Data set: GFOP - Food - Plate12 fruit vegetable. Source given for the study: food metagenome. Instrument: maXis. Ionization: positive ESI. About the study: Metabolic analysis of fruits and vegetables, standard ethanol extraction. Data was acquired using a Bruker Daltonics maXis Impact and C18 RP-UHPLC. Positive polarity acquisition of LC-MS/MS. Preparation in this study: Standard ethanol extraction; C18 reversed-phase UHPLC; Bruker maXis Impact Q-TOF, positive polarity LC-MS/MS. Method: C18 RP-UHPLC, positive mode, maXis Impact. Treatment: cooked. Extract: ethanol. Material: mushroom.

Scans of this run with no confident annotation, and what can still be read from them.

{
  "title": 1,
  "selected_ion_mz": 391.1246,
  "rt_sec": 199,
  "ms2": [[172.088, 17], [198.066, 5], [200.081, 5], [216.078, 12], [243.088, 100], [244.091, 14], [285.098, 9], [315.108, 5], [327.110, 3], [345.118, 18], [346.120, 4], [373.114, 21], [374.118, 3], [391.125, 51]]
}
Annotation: [M+H]+ of C17H18N4O7; best candidate, uncertain: Cc1cc2nc3c(=O)[nH]c(=O)nc-3n(CC(O)C(O)C(O)C(=O)O)c2cc1C. Class: Pteridines and derivatives.
Chance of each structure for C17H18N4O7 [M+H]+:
Cc1cc2nc3c(=O)[nH]c(=O)nc-3n(CC(O)C(O)C(O)C(=O)O)c2cc1C (0.65)
not listed (0.35)
Annotated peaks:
m/z 391.125 C17H19N4O7+ precursor
m/z 373.114 C17H17N4O6+ (loss of H2O)
m/z 345.118 C16H17N4O5+ (loss of CH2O2)
m/z 315.108 C15H15N4O4+ (loss of C2H4O3)
m/z 216.078 C11H10N3O2+
m/z 200.081 C11H10N3O+
m/z 198.066 C11H8N3O+
m/z 172.088 C10H10N3+

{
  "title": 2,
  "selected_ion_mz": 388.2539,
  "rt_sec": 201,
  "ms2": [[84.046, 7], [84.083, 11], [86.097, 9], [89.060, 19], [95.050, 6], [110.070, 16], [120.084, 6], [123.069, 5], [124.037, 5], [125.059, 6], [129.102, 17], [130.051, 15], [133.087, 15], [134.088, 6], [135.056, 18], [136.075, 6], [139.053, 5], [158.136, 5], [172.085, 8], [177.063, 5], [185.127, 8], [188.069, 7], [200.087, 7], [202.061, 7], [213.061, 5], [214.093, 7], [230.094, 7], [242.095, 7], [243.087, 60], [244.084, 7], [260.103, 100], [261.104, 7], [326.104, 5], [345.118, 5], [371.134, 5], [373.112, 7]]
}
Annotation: Small ions: 133.087 C6H13O3+, 130.051 C5H8NO3+, 89.060 C4H9O2+, 86.097 C5H12N+. Commonly read as 89.060 (polyethylene glycol unit), though other structures fit.

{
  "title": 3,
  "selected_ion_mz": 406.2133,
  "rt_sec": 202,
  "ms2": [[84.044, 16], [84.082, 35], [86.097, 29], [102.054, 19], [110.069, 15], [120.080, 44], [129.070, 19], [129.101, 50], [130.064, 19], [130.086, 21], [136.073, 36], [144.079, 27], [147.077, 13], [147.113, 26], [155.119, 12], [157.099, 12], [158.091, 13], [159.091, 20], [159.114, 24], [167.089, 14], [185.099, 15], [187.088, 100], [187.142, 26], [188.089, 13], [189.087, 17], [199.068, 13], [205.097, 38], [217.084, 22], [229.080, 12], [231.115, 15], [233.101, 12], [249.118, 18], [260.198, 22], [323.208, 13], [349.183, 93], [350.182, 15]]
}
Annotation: Small ions: 159.091 C10H11N2+, 147.077 C5H11N2O3+, 129.070 C10H9+, 102.054 C4H8NO2+, 86.097 C5H12N+, 84.082 C5H10N+, 84.044 C4H6NO+. Commonly read as 159.091 (tryptophan immonium), 86.097 (leucine or isoleucine immonium), 84.082 (lysine or pipecolate immonium), though other structures fit.

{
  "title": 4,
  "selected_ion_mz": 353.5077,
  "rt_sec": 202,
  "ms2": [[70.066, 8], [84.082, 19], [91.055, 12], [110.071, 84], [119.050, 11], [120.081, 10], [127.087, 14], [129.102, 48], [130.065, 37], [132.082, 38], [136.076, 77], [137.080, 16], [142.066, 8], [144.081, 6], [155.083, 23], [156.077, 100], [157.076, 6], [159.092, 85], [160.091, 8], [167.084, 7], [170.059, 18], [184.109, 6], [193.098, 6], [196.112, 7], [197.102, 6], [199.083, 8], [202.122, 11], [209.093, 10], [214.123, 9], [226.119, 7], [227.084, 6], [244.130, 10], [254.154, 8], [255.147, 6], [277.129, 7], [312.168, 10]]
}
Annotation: Small ions: 144.081 C10H10N+, 142.066 C10H8N+, 132.082 C9H10N+, 130.065 C9H8N+, 120.081 C8H10N+, 110.071 C5H8N3+, 91.055 C7H7+, 84.082 C5H10N+. Commonly read as 130.065 (indole methylene), 110.071 (histidine immonium), 84.082 (lysine or pipecolate immonium), though other structures fit.

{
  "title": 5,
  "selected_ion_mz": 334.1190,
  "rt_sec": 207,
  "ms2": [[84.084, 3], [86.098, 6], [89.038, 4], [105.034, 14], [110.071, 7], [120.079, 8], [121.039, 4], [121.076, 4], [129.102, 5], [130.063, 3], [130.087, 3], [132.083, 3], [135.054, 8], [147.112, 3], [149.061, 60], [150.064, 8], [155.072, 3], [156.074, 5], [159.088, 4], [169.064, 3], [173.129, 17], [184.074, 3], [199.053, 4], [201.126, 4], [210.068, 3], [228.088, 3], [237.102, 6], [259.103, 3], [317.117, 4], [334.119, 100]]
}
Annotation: Tentative composition C19H16N3O3+.
Annotated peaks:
m/z 334.119 C19H16N3O3+ precursor
m/z 237.102 C15H13N2O+ (loss of C4H3NO2)
m/z 149.061 C9H9O2+
m/z 121.076 C7H9N2+
m/z 121.039 C6H5N2O+
m/z 110.071 C5H8N3+
m/z 105.034 C7H5O+
m/z 89.038 C7H5+

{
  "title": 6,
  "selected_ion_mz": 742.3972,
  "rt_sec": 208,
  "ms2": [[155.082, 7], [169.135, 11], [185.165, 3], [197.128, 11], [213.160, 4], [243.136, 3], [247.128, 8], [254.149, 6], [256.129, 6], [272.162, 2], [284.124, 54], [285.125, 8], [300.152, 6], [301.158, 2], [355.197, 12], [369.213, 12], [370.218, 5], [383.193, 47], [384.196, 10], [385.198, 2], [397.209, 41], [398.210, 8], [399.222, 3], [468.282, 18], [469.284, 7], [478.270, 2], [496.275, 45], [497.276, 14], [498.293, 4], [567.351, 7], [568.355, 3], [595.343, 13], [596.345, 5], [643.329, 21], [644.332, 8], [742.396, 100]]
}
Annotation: [M+H]+ of C33H55N7O12; a weak lead is CCC(C)C(NC(=O)C(CCC(=O)O)NC(=O)CNC(=O)C1CCCN1C(=O)C(N)C(C)C)C(=O)NC(C(=O)NC(CCC(=O)O)C(=O)O)C(C)C or something close to it.
Chance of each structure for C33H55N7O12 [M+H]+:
CCC(C)C(NC(=O)C(CCC(=O)O)NC(=O)CNC(=O)C1CCCN1C(=O)C(N)C(C)C)C(=O)NC(C(=O)NC(CCC(=O)O)C(=O)O)C(C)C (0.62)
CC(C)CC(NC(=O)C(CCC(=O)O)NC(=O)CNC(=O)C1CCCN1C(=O)C(N)C(C)C)C(=O)NC(C(=O)NC(CCC(=O)O)C(=O)O)C(C)C (in silico) (0.03)
not listed (0.35)
Annotated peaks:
m/z 742.396 C33H56N7O12+ precursor
m/z 643.329 C28H47N6O11+ (loss of C5H9NO)
m/z 300.152 C8H22N5O7+
m/z 256.129 C11H18N3O4+
m/z 254.149 C12H20N3O3+
m/z 213.160 C11H21N2O2+
m/z 197.128 C8H15N5O+•
m/z 185.165 C10H21N2O+
m/z 155.082 C7H11N2O2+

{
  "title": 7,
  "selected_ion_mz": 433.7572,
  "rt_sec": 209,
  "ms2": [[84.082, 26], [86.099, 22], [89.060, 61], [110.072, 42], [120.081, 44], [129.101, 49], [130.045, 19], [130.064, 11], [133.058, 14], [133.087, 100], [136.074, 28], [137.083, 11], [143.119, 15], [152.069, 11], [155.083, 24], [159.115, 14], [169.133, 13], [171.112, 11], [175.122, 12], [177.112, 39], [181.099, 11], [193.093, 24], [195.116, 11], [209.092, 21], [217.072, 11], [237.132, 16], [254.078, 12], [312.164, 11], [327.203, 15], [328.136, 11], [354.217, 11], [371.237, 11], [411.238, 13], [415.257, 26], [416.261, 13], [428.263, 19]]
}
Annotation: Small ions: 143.119 C7H15N2O+, 133.087 C6H13O3+, 120.081 C8H10N+, 89.060 C4H9O2+. Commonly read as 133.087 (polyethylene glycol unit), 120.081 (phenylalanine immonium), 89.060 (polyethylene glycol unit), though other structures fit.

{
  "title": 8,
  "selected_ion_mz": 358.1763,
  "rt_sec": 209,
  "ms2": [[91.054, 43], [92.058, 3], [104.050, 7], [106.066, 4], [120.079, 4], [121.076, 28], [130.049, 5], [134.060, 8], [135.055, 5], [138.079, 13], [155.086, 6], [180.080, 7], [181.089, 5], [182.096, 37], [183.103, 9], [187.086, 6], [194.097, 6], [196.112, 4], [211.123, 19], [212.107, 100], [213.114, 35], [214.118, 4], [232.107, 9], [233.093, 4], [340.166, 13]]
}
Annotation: Tentative composition C19H24N3O4+.
Annotated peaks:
m/z 340.166 C19H22N3O3+ (loss of H2O)
m/z 233.093 C12H13N2O3+
m/z 232.107 C12H14N3O2+
m/z 213.114 C14H15NO+•
m/z 212.107 C14H14NO+
m/z 211.123 C14H15N2+
m/z 194.097 C14H12N+
m/z 187.086 C11H11N2O+
m/z 183.103 C10H15O3+
m/z 182.096 C13H12N+
m/z 180.080 C13H10N+
m/z 155.086 C12H11+
m/z 138.079 C7H10N2O+•
m/z 135.055 C7H7N2O+
m/z 134.060 C8H8NO+
m/z 130.049 C5H8NO3+
m/z 121.076 C7H9N2+
m/z 104.050 C7H6N+
m/z 91.054 C7H7+

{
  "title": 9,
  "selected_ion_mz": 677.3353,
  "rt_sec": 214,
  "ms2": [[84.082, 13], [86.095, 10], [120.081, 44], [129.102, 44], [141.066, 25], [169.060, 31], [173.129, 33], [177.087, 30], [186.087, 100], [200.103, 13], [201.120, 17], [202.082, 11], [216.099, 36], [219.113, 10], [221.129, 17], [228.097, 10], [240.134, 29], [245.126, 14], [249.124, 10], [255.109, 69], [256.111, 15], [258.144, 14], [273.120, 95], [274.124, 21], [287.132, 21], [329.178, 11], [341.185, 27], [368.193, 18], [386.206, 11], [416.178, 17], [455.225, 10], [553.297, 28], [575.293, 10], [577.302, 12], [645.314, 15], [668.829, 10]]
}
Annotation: Small ions: 169.060 C7H9N2O3+, 120.081 C8H10N+. Commonly read as 120.081 (phenylalanine immonium), though other structures fit.

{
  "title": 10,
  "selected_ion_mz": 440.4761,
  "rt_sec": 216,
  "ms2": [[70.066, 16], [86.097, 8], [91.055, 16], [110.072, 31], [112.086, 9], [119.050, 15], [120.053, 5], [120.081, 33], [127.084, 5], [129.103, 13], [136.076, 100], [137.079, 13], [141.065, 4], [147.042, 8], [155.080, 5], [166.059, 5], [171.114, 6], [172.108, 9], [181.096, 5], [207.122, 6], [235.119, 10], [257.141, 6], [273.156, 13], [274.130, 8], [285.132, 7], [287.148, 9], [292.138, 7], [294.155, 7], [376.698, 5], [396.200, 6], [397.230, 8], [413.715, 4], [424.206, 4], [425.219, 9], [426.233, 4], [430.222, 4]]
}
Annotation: Small ions: 120.081 C8H10N+, 112.086 C5H10N3+, 86.097 C5H12N+. Commonly read as 120.081 (phenylalanine immonium), though other structures fit.

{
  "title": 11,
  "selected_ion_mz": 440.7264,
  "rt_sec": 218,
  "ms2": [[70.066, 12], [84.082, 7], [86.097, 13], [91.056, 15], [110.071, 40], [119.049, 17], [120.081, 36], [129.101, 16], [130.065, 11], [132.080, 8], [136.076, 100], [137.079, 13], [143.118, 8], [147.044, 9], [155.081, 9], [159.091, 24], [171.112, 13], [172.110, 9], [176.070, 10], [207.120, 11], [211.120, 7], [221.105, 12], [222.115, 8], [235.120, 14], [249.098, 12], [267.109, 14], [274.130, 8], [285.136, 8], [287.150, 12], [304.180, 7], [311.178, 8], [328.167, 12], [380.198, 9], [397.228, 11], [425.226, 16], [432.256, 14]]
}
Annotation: Small ions: 159.091 C10H11N2+, 132.080 C9H10N+, 130.065 C9H8N+, 120.081 C8H10N+, 110.071 C5H8N3+, 86.097 C5H12N+, 70.066 C4H8N+. Commonly read as 159.091 (tryptophan immonium), 120.081 (phenylalanine immonium), 110.071 (histidine immonium), though other structures fit.

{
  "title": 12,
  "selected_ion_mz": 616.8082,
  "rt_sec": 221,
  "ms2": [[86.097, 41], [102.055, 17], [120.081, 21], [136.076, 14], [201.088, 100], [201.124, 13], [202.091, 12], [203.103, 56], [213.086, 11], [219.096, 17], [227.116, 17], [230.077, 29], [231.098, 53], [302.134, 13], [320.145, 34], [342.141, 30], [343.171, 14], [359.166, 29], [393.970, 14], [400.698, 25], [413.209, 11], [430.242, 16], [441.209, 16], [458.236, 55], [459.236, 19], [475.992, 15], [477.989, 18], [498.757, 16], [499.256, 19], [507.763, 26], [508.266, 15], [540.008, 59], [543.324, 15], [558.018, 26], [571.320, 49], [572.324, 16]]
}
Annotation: Small ions: 136.076 C8H10NO+, 120.081 C8H10N+, 102.055 C4H8NO2+, 86.097 C5H12N+. Commonly read as 120.081 (phenylalanine immonium), 86.097 (leucine or isoleucine immonium), though other structures fit.

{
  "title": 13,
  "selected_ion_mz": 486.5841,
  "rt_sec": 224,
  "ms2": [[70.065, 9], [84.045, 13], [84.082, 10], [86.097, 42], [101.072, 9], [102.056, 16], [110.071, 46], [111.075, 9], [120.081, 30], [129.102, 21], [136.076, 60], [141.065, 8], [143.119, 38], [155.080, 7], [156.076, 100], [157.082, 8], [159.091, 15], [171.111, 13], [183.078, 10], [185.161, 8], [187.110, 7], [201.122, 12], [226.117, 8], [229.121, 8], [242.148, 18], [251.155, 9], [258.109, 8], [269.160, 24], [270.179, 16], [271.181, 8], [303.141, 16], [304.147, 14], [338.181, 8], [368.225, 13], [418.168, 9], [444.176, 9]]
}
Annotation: Small ions: 159.091 C10H11N2+, 143.119 C7H15N2O+, 141.065 C6H9N2O2+, 120.081 C8H10N+, 102.056 C4H8NO2+, 101.072 C4H9N2O+, 86.097 C5H12N+, 84.082 C5H10N+, 84.045 C4H6NO+, 70.065 C4H8N+. Commonly read as 120.081 (phenylalanine immonium), 86.097 (leucine or isoleucine immonium), though other structures fit.

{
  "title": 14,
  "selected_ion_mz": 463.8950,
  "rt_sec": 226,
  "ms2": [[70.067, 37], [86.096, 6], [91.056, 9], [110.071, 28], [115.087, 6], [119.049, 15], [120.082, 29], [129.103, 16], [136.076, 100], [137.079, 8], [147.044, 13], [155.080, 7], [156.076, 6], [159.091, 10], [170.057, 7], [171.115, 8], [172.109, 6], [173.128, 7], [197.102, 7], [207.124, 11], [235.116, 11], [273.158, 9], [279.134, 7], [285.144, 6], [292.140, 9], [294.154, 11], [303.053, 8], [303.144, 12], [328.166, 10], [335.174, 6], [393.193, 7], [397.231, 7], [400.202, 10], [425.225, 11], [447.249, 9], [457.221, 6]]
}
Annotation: Small ions: 159.091 C10H11N2+, 156.076 C6H10N3O2+, 129.103 C6H13N2O+, 115.087 C5H11N2O+, 86.096 C5H12N+.

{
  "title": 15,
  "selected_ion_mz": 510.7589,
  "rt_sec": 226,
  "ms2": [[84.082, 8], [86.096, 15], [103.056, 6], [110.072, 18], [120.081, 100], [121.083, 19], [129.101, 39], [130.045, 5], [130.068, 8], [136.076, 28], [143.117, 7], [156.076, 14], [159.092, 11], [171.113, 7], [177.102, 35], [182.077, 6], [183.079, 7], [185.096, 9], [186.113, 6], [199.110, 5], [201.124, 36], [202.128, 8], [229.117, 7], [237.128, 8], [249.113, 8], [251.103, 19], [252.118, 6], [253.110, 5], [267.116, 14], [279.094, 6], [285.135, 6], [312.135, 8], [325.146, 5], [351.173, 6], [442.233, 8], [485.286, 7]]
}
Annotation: Small ions: 159.092 C10H11N2+, 136.076 C8H10NO+, 120.081 C8H10N+, 86.096 C5H12N+, 84.082 C5H10N+. Commonly read as 136.076 (tyrosine immonium), 120.081 (phenylalanine immonium), 86.096 (leucine or isoleucine immonium), though other structures fit.

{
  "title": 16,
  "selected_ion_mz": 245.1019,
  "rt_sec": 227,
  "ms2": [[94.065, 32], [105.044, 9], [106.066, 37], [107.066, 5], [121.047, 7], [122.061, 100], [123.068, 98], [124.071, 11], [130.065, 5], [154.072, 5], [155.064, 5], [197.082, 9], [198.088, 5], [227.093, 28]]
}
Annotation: Neutral losses: H2O to 227.093. Small ions: 122.061 C7H8NO+, 106.066 C7H8N+, 94.065 C6H8N+.
